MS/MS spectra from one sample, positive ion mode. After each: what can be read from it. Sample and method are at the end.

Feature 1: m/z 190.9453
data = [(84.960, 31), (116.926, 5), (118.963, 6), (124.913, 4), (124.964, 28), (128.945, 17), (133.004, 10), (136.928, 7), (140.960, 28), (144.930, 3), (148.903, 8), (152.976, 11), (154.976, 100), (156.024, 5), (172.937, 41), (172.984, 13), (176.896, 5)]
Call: Reads as inorganic or metal-containing ion. (p = 0.80). Observed at 21.8 min.

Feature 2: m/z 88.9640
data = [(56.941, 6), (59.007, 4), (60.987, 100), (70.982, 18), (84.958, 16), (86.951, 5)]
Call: Reads as inorganic or metal-containing ion. (p = 0.80). Observed at 21.4 min.

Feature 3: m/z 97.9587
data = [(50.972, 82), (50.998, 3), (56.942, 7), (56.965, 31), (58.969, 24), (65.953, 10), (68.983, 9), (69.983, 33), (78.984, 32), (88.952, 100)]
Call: Reads as inorganic or metal-containing ion. (p = 0.80). Observed at 21.9 min.

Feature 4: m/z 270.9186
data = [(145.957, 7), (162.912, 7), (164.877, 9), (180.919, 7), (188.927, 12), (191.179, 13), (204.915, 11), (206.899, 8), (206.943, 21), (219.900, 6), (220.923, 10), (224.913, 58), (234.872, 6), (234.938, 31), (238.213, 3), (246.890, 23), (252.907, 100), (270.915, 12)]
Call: Reads as inorganic or metal-containing ion. A better scan would help confirm this. (p = 0.77). Observed at 21.6 min.

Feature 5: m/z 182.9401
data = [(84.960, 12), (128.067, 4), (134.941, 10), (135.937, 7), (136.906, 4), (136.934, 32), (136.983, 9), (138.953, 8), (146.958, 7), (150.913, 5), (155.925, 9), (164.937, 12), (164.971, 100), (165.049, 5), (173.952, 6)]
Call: Reads as inorganic or metal-containing ion. A better scan would help confirm this. (p = 0.59). Observed at 21.3 min.

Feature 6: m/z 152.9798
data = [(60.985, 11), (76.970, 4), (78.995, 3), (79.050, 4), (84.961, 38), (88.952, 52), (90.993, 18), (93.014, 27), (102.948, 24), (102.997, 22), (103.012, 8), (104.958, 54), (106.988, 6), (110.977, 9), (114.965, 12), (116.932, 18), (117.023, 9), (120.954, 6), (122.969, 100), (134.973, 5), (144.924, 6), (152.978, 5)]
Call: Reads as inorganic or metal-containing ion. (p = 0.80). Observed at 21.3 min.

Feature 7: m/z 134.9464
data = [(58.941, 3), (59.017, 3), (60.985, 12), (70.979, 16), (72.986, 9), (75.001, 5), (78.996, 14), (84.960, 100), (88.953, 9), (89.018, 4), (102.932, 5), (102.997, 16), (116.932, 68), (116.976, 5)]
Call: Reads as inorganic or metal-containing ion. (p = 0.80). Observed at 21.1 min.

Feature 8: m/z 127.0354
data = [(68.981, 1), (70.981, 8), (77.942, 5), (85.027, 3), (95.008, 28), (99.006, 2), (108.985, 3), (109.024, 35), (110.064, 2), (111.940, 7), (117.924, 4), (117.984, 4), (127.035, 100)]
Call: Reads as magnesium adduct ion (MgC3H7N2O2+). A better scan would help confirm this. (p = 0.65). Observed at 21.8 min.

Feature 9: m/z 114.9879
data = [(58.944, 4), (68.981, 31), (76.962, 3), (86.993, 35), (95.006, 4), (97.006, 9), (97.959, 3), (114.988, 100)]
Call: Reads as inorganic or metal-containing ion. A better scan would help confirm this. (p = 0.75). Observed at 21.1 min.

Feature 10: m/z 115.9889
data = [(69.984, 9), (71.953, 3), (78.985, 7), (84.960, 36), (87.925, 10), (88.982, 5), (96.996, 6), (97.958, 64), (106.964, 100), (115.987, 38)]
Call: Reads as inorganic or metal-containing ion. (p = 0.80). Observed at 21.4 min.

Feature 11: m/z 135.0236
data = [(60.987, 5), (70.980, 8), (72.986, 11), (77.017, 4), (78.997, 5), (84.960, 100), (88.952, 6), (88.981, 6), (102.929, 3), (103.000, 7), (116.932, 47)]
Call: Reads as inorganic or metal-containing ion. (p = 0.80). Observed at 21.1 min.

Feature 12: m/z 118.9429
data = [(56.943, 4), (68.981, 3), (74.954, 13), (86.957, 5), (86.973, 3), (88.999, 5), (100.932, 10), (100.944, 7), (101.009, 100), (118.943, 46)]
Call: Reads as inorganic or metal-containing ion. (p = 0.80). Observed at 21.3 min.

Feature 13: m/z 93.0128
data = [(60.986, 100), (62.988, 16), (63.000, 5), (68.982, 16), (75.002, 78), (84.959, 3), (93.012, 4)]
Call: Ion CH5N2OS+, likely [M+H]+ of CH4N2OS; structure open. (p = 0.84). Observed at 21.3 min.
Structure candidates for CH4N2OS [M+H]+, most likely first: hydroxythiourea, NC(=S)NO: 0.11; diazenyl-methyl-oxidosulfanium, C[S+]([O-])N=N: 0.07; hydroxy (1E)-N-aminomethanimidothioate, NN=CSO: 0.04; hydroxy carbamimidothioate, N=C(N)SO: 0.03; methoxysulfanyldiazene, COSN=N: 0.03; something else: 0.72

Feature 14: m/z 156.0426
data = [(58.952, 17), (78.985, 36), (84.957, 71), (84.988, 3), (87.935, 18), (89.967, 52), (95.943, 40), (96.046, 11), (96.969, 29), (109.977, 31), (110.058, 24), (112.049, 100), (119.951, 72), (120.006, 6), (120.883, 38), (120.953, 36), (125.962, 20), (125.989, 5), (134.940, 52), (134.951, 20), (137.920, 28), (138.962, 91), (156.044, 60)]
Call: Ion formula probably C5H11KNO2+. Another ion of the same compound would help confirm this. Some main peaks are unassigned, so the spectrum may be mixed. Observed at 21.3 min.

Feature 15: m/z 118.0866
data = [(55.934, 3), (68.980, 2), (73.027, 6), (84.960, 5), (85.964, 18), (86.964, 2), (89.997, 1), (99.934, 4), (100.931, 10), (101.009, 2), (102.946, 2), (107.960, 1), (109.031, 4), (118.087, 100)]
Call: Ion formula probably C5H12NO2+. Observed at 21.3 min.

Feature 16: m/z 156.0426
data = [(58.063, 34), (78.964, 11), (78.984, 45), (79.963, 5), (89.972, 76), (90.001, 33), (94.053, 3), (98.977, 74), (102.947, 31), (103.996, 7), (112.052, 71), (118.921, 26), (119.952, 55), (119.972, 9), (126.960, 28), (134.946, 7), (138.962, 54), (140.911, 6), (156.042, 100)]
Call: Ion formula probably C5H11KNO2+. Another ion of the same compound would help confirm this. Some main peaks are unassigned, so the spectrum may be mixed. Observed at 21.8 min.

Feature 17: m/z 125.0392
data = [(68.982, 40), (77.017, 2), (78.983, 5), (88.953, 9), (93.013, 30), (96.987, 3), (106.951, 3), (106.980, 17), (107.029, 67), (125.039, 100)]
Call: Reads as aluminium adduct ion (AlC2H10O4+). (p = 0.79). Observed at 21.4 min.

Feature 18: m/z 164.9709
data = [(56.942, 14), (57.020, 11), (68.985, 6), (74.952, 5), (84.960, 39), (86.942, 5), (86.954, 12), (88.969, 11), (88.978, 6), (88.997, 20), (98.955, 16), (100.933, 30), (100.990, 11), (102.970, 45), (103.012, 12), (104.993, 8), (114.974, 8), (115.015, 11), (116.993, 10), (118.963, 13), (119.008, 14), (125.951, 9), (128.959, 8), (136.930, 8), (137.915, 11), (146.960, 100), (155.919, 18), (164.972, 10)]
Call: Reads as inorganic or metal-containing ion. (p = 0.80). Observed at 21.7 min.

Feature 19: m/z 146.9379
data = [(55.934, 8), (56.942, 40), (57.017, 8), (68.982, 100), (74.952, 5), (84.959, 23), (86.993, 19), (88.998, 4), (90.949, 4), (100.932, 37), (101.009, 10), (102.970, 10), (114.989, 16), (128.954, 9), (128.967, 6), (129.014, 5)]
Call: Reads as inorganic or metal-containing ion. (p = 0.80). Observed at 21.8 min.

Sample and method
Instrument: 6545 Q-TOF LC/MS
Run type: blank
Data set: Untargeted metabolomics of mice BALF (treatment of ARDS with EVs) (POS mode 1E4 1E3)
